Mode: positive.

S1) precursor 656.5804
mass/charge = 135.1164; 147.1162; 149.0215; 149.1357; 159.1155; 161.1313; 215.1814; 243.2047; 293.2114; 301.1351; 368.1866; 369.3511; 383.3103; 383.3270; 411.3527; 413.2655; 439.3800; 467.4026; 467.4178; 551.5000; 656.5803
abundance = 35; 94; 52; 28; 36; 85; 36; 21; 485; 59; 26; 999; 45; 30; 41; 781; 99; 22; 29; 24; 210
Ion formula probably C39H78NO6+. Much of the strong signal is not assigned to this ion. Elutes at 530 s.

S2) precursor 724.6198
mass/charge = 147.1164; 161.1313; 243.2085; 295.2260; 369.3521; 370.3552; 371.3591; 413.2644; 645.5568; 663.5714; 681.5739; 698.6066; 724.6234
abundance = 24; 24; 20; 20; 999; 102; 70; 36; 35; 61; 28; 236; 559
Ion formula probably C47H82NO4+. A better scan would help confirm this. (p = 0.69). Elutes at 531 s.
Peak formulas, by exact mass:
- m/z 369.3521 C27H45+
- m/z 663.5714 C45H75O3+ loss of C2H7NO
- m/z 698.6066 C45H80NO4+ loss of C2H2
- m/z 724.6234 C47H82NO4+ precursor

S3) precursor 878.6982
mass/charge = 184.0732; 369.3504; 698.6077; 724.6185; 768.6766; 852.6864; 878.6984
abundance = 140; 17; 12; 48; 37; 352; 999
Likely the lipid PC O-44:5 (C52H96NO7P, [M+H]+). (p = 0.82). Elutes at 531 s.
Peak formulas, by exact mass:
- m/z 184.0732 C5H15NO4P+
- m/z 369.3504 C27H45+
- m/z 852.6864 C50H95NO7P+ loss of C2H2
- m/z 878.6984 C52H97NO7P+ precursor

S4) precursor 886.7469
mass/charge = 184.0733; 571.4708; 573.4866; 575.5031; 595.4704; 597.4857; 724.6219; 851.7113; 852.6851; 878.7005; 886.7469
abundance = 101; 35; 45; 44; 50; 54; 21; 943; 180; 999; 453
The ion is C55H100NO7+. A better scan would help confirm this. Elutes at 531 s.

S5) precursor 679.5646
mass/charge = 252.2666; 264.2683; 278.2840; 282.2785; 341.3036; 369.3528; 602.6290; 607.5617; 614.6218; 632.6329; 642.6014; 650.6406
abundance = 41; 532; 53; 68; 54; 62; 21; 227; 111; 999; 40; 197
Ion formula probably C45H75O4+. A better scan would help confirm this. Much of the strong signal is not assigned to this ion. Elutes at 532 s.

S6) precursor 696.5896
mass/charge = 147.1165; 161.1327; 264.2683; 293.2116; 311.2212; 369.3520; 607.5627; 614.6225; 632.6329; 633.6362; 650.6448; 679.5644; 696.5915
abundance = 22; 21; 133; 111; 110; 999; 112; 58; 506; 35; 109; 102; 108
Ion formula probably C45H78NO4+. A better scan would help confirm this. (p = 0.78). Elutes at 533 s.
Peak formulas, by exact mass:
- m/z 264.2683 C18H34N+
- m/z 293.2116 C18H29O3+
- m/z 311.2212 C18H31O4+
- m/z 369.3520 C27H45+
- m/z 607.5627 C39H75O4+ loss of C6H3N
- m/z 679.5644 C45H75O4+ loss of NH3
- m/z 696.5915 C45H78NO4+ precursor

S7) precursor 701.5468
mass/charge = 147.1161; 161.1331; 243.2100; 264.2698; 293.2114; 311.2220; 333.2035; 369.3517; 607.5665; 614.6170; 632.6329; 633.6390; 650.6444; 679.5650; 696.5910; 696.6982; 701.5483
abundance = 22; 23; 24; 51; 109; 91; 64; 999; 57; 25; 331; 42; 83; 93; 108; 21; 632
Ion formula probably C45H74NaO4+. This ion alone may not settle the call. (p = 0.78). Elutes at 533 s.
Peak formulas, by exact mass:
- m/z 293.2114 C18H29O3+
- m/z 311.2220 C18H31O4+
- m/z 369.3517 C27H45+
- m/z 701.5483 C45H74NaO4+ precursor

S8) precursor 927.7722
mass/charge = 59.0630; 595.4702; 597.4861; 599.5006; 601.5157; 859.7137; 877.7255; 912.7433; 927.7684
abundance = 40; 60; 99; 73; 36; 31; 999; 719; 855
Ion formula probably C57H103N2O7+. This ion alone may not settle the call. Elutes at 534 s.

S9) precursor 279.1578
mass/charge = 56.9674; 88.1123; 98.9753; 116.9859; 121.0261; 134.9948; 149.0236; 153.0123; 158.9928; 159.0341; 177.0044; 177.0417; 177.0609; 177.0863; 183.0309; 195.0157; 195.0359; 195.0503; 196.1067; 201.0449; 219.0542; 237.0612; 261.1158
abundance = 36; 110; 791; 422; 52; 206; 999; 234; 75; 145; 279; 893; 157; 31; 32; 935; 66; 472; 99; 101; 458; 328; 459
Ion C16H23O4+, likely [M+H]+ of C16H22O4; structure open. Much of the strong signal is not assigned to this ion. Elutes at 535 s.

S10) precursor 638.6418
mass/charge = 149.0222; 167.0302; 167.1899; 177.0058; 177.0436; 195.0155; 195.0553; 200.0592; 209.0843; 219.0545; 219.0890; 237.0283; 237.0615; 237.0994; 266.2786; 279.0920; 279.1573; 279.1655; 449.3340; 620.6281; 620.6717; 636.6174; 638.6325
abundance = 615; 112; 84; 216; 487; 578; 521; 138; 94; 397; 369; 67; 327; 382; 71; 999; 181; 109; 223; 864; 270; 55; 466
The ion is C41H84NO3+. A better scan would help confirm this. Much of the strong signal is not assigned to this ion. Elutes at 535 s.

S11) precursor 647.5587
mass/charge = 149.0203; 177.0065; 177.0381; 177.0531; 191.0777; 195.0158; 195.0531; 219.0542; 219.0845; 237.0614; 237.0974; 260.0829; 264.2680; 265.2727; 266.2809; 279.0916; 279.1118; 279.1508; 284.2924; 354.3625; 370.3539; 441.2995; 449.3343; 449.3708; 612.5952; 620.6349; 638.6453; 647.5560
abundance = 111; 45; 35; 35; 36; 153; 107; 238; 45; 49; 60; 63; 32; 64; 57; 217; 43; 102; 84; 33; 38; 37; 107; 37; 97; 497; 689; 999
The ion is C39H76NaO5+. A better scan would help confirm this. Elutes at 535 s.

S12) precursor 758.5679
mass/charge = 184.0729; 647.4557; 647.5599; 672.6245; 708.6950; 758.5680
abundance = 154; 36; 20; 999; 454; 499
Ion formula probably C42H81NO8P+. Much of the strong signal is not assigned to this ion. Elutes at 536 s.

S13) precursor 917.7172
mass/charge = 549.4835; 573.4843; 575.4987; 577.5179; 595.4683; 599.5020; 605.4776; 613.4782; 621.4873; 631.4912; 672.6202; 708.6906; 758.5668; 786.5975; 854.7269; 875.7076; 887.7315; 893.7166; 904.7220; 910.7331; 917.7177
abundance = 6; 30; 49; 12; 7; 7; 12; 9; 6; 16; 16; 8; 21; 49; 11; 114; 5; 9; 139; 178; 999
Ion formula probably C57H98NaO7+. This ion alone may not settle the call. Elutes at 536 s.

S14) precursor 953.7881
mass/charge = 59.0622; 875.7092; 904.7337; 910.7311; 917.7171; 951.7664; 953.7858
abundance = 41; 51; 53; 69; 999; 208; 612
Ion formula probably C59H105N2O7+. This ion alone may not settle the call. Much of the strong signal is not assigned to this ion. Elutes at 537 s.

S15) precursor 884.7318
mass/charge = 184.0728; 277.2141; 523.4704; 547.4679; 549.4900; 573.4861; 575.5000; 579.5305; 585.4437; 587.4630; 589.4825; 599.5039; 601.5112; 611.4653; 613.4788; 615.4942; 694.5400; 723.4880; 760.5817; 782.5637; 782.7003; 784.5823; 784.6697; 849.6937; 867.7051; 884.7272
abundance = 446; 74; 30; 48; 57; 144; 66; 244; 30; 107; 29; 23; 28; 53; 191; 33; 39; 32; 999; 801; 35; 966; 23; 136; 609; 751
Precursor loses NH3 to 867.7051, H2O + NH3 to 849.6937. No formula scored well. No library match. Elutes at 538 s.

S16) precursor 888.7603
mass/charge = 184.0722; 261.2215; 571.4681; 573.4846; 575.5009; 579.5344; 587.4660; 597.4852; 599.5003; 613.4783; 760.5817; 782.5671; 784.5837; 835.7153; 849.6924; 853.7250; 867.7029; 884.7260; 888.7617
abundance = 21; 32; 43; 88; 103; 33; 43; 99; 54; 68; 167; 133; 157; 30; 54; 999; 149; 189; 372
Ion formula probably C55H102NO7+. A better scan would help confirm this. (p = 0.71). Elutes at 538 s.
Peak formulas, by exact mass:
- m/z 571.4681 C37H63O4+
- m/z 573.4846 C37H65O4+
- m/z 575.5009 C37H67O4+
- m/z 587.4660 C37H63O5+
- m/z 599.5003 C39H67O4+
- m/z 853.7250 C55H97O6+ loss of H2O + NH3
- m/z 888.7617 C55H102NO7+ precursor

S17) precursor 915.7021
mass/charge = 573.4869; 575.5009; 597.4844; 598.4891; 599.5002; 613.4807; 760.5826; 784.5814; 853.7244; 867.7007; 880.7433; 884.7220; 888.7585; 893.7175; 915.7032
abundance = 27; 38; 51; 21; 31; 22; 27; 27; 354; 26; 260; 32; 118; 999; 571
Ion formula probably C57H96NaO7+. This ion alone may not settle the call. Much of the strong signal is not assigned to this ion. Elutes at 538 s.

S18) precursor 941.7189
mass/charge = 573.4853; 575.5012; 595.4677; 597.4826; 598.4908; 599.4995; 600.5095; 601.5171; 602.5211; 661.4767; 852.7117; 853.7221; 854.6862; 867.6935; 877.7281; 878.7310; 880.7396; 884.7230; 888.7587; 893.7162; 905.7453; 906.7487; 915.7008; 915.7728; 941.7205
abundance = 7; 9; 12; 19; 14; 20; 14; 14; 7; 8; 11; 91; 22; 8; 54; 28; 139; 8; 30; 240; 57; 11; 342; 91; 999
Ion formula probably C59H98NaO7+. This ion alone may not settle the call. Elutes at 539 s.

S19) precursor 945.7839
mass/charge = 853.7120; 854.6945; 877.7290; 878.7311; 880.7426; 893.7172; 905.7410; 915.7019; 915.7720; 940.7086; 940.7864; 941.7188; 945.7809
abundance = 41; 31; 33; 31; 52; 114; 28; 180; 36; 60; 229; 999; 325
Ion formula probably C57H105N2O8+. This ion alone may not settle the call. Much of the strong signal is not assigned to this ion. Elutes at 539 s.

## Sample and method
Source: Homo sapiens
Material: plasma
Study: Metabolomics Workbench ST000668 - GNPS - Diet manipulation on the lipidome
